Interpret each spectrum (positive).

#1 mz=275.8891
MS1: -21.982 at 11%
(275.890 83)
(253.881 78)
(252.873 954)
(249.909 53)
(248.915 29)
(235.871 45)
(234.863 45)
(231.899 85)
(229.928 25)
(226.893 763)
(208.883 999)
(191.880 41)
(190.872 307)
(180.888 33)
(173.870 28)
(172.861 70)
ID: Reads as inorganic or metal-containing ion. RT 0.3 min. Collision energy 30.

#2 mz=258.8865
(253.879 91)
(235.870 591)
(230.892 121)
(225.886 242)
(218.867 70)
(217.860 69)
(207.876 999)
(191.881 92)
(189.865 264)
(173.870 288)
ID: Reads as iron adduct ion (Fe2C4H5NO5+). RT 0.3 min. Collision energy 30.

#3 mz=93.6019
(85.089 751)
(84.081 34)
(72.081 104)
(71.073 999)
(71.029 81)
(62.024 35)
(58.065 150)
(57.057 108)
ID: No formula scored well. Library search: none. RT 0.5 min. Collision energy 30.

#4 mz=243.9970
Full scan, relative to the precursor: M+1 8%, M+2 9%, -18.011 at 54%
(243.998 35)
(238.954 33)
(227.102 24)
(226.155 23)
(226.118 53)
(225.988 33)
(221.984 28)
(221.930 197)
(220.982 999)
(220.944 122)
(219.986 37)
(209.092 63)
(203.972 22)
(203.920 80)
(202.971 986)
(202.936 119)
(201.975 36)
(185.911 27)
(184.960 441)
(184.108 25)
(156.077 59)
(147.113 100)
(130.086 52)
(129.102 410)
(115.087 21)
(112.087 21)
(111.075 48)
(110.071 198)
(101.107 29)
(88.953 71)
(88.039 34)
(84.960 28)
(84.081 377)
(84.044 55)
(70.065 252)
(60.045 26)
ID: No formula scored well. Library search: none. RT 0.5 min. Collision energy 30.

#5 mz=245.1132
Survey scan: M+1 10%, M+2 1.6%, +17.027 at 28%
(245.113 196) precursor
(227.102 22)
(148.060 26)
(147.113 21)
(129.102 56) C6H13N2O+
(116.071 20)
(86.096 73) C5H12N+
(84.081 67) C5H10N+
(84.044 21)
(72.081 53) C4H10N+
(71.068 29)
(70.065 999) C4H8N+
ID: [M+H]+ of C10H16N2O5; a weak lead is Prolylglutamic acid, O=C(O)CCC(NC(=O)C1CCCN1)C(=O)O or something close to it. RT 0.7 min. Collision energy 30.
Candidates for C10H16N2O5 [M+H]+, with the chance of each: 63% Prolylglutamic acid, O=C(O)CCC(NC(=O)C1CCCN1)C(=O)O | 37% something else

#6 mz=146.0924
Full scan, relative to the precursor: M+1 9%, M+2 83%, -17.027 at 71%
(146.092 999) precursor
(130.086 260)
(130.051 10)
(129.100 10)
(129.066 36) C5H9N2O2+
(129.054 14)
(128.082 74) C5H10N3O+
(128.070 48)
(128.034 45)
(111.055 30) C5H7N2O+
(111.044 17)
(110.060 16)
(104.071 104) C4H10NO2+
(101.071 13)
(101.060 9)
(100.076 25)
(100.039 27) C4H6NO2+
(90.055 71) C3H8NO2+
(87.044 257) C4H7O2+
(86.060 161) C4H8NO+
(84.081 346)
(84.044 13)
(83.049 11)
(82.065 12)
(81.034 15)
(74.024 7)
(71.068 16)
(70.065 14) C4H8N+
(60.056 76)
(44.050 13)
(43.018 8)
ID: Likely formula C5H11N3O2 ([M+H]+, ion C5H12N3O2+). RT 0.7 min. Collision energy 30.
Candidates for C5H11N3O2 [M+H]+, with the chance of each: 45% 4-guanidinobutanoic acid, NC(N)=NCCCC(=O)O | 17% 4-(hydrazinylmethylideneamino)butanoic acid, NN=CNCCCC(=O)O | 38% something else

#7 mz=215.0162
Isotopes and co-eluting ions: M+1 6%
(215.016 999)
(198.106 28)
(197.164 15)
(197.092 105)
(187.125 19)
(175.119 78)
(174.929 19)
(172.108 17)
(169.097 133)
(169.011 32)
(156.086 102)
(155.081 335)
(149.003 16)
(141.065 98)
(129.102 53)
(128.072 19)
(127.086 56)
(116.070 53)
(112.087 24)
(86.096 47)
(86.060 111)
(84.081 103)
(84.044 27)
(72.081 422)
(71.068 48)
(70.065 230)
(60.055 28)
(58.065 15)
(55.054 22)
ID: No formula scored well. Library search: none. RT 0.7 min. Collision energy 30.

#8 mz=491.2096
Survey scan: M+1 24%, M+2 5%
(473.198 72) C18H29N6O9+
(384.150 119) C15H22N5O7+
(358.173 57) C14H24N5O6+
(345.140 129) C13H21N4O7+
(338.145 60)
(327.130 206) C13H19N4O6+
(317.145 90) C12H21N4O6+
(309.119 58)
(301.151 161) C12H21N4O5+
(299.134 136)
(281.127 66)
(256.093 87) C10H14N3O5+
(248.124 450) C9H18N3O5+
(244.093 423) C9H14N3O5+
(230.113 163) C9H16N3O4+
(216.098 145) C8H14N3O4+
(212.103 59) C9H14N3O3+
(203.103 54)
(199.071 202) C8H11N2O4+
(198.086 87) C8H12N3O3+
(173.092 253) C7H13N2O3+
(173.055 498) C6H9N2O4+
(159.076 539) C6H11N2O3+
(155.081 90) C7H11N2O2+
(147.076 258) C5H11N2O3+
(145.096 78) C6H13N2O2+
(145.061 110) C5H9N2O3+
(141.066 66) C6H9N2O2+
(131.081 63) C5H11N2O2+
(129.102 297) C6H13N2O+
(129.066 60) C5H9N2O2+
(127.050 136) C5H7N2O2+
(84.081 999) C5H10N+
(84.044 81) C4H6NO+
(74.060 208) C3H8NO+
(70.065 114) C4H8N+
ID: Ion formula probably C18H31N6O10+. RT 1.0 min. Collision energy 30.

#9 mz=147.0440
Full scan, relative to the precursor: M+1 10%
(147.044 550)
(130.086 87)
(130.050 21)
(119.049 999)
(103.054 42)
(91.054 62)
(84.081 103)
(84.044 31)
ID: Precursor loses CO to 119.049. By mass alone: 91.054 C7H7+, 84.081 C5H10N+. No formula scored well. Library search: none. RT 1.1 min. Collision energy 30.

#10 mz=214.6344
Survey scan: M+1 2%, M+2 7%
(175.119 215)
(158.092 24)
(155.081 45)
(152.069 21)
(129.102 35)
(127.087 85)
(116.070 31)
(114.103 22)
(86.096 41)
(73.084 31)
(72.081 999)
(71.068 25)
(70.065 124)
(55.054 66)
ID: Reads as multiply charged ion. This ion alone may not settle the call. RT 1.1 min. Collision energy 30.

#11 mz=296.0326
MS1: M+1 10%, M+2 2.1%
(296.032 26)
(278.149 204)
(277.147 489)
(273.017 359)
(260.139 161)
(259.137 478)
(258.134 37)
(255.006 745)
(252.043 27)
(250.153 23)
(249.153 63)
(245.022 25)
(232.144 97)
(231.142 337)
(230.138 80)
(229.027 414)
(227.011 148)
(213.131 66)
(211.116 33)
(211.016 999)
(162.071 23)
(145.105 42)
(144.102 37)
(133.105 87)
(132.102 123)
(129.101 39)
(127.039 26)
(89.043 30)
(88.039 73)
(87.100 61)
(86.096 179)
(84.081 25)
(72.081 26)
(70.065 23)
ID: By mass alone: 88.039 C3H6NO2+, 86.096 C5H12N+. Often a marker: 86.096 (leucine or isoleucine immonium); isomers are possible. No formula scored well. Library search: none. RT 1.3 min. Collision energy 30.

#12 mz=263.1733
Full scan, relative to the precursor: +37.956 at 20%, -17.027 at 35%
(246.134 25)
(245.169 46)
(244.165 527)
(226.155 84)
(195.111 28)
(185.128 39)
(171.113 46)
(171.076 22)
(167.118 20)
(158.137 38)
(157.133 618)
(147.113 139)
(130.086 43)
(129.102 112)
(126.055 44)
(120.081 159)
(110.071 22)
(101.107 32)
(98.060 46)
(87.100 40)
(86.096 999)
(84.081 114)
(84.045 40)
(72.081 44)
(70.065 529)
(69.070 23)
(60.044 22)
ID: By mass alone: 157.133 C8H17N2O+, 147.113 C6H15N2O2+, 129.102 C6H13N2O+, 86.096 C5H12N+, 84.081 C5H10N+, 70.065 C4H8N+. Often a marker: 86.096 (leucine or isoleucine immonium), 70.065 (proline immonium); isomers are possible. No formula scored well. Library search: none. RT 1.4 min. Collision energy 30.

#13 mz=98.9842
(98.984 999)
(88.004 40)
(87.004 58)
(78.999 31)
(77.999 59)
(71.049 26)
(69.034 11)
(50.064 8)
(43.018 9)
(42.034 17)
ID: No formula scored well. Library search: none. The spectrum may be mixed. RT 1.4 min. Collision energy 30.

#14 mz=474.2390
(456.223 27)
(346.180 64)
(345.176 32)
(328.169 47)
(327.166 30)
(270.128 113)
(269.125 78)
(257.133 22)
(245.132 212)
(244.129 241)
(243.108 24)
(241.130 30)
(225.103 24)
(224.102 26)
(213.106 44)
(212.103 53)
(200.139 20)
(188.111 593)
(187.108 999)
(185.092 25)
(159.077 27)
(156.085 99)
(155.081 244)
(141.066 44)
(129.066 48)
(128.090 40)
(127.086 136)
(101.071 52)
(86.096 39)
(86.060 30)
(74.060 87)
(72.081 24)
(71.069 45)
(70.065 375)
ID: Likely formula C19H32N6O8 ([M+H]+, ion C19H33N6O8+). Likely class: Polypeptides. What was isolated is the M+1 isotope of that ion. RT 1.4 min. Collision energy 30.

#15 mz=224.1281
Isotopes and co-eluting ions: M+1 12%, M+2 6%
(224.128 999) precursor
(200.972 16)
(186.124 19)
(182.962 18)
(179.117 12)
(178.072 309)
(165.055 469) C9H9O3+
(159.946 23)
(156.983 15)
(155.975 19)
(138.972 12)
(137.963 12)
(129.102 101)
(121.065 155) C8H9O+
(119.049 11)
(93.070 139) C7H9+
(86.096 99) C5H12N+
(84.081 60) C5H10N+
(84.044 20) C4H6NO+
(79.054 45) C6H7+
(74.060 26) C3H8NO+
(72.081 22) C4H10N+
(70.065 18)
(70.029 10)
(69.070 31) C5H9+
(60.081 58) C3H10N+
(60.044 17)
(58.065 104) C3H8N+
ID: The ion is C12H18NO3+. A better scan would help confirm this. RT 1.4 min. Collision energy 30.

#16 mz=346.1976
(247.128 175) C10H19N2O5+
(199.144 167) C10H19N2O2+
(186.168 85)
(185.165 58) C10H21N2O+
(171.149 999) C9H19N2O+
(152.057 40)
(148.060 182) C5H10NO4+
(133.061 33)
(130.050 29)
(129.102 40) C6H13N2O+
(120.066 21)
(102.055 34)
(87.100 34)
(86.096 130) C5H12N+
(84.081 29)
(84.045 24)
(74.060 26)
(72.081 966) C4H10N+
(70.065 36)
ID: [M+H]+ of C15H27N3O6; a weak lead is Val-Val-Glu, CC(C)C(N)C(=O)NC(C(=O)NC(CCC(=O)O)C(=O)O)C(C)C or something close to it. RT 1.5 min. Collision energy 30.
Candidates for C15H27N3O6 [M+H]+, with the chance of each: 64% Val-Val-Glu, CC(C)C(N)C(=O)NC(C(=O)NC(CCC(=O)O)C(=O)O)C(C)C | 36% something else

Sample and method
Organism or sample type: Lacticaseibacillus casei
Mass spectrometer: Thermo Orbitrap Exploris 120
Time: 2 hours
Genotype: evolved strain
Dose: 1.5 mM
Treatment: hydrogen peroxide oxidative stress
Method: positive ion mode, reversed phase
Material: bacterial cells
Medium: MRS
Study: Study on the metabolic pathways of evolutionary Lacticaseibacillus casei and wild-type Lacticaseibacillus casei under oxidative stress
